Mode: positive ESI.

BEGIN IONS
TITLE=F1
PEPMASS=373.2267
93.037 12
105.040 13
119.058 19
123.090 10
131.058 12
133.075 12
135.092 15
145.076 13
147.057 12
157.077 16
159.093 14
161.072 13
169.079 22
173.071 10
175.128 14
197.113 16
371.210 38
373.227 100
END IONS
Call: Low-mass fragments fit 145.076 C9H9N2+. No formula scored well. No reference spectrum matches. Observed at 321 s.

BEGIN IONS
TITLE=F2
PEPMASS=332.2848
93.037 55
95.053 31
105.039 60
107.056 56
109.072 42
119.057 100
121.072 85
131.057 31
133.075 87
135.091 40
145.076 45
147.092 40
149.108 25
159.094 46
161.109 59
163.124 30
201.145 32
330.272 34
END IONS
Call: No formula scored well. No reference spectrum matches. Observed at 450 s.

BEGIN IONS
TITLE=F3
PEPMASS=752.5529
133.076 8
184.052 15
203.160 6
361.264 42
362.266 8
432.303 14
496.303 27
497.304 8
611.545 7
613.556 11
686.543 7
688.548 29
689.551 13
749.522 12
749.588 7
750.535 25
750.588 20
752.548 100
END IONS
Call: Low-mass fragments fit 133.076 C8H9N2+. No formula scored well. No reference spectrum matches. Observed at 580 s.

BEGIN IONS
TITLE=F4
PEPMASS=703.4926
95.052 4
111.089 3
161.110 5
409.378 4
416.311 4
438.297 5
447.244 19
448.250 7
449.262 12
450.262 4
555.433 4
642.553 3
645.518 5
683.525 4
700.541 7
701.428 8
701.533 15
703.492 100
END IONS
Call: No formula scored well. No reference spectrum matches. Observed at 623 s.

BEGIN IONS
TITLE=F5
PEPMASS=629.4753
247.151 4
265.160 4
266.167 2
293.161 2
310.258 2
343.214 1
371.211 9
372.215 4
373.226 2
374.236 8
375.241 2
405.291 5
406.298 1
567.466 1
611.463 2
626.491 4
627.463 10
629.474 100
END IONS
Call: Losses from the precursor: H2O to 611.463. No formula scored well. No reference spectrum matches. Observed at 623 s.

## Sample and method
Organism: Sarcophyton glaucum
Instrument: maXis
Preparation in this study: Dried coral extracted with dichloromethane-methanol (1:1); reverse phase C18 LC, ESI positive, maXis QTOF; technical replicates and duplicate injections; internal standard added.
This injection: latitude and longitude as deposited: 7.27 N, 134.53 E; setting: Short Drop-Off; method: C18 reverse phase, ESI positive, maXis; strain: S. glaucum clade F; material: soft coral crude extract; extract: dichloromethane-methanol (1:1)
Title: Sarcophyton coral samples from Palau
